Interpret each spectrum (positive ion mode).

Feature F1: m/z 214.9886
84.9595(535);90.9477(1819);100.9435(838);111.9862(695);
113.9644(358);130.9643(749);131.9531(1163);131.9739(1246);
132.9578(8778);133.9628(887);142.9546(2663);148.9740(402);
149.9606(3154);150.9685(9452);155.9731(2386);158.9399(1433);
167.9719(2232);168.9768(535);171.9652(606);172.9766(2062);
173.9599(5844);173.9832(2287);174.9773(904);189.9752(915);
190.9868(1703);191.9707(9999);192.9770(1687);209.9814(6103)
Reads as inorganic or metal-containing ion. RT 15.0 min.

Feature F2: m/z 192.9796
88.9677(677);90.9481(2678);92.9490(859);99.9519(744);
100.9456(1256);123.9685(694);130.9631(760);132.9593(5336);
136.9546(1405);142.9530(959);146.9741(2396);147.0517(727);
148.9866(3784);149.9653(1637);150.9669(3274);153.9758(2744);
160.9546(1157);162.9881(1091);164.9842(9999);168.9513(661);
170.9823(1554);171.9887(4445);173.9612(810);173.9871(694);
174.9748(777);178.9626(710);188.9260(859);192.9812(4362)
Reads as inorganic or metal-containing ion. RT 15.0 min.

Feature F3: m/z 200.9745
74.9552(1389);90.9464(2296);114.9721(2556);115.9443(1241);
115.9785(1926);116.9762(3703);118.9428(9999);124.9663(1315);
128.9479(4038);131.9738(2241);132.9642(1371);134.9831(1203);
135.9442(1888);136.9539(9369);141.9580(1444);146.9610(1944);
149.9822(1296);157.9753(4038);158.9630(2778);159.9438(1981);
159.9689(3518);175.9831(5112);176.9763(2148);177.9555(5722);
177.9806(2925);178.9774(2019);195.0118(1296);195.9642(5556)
Reads as inorganic or metal-containing ion. RT 15.0 min.

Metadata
Organism: Mus musculus
Acquired on: maXis
Preparation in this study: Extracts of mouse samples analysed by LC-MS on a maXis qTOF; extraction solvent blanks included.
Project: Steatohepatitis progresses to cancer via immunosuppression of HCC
Tags: HCC, NAFLD, NASH
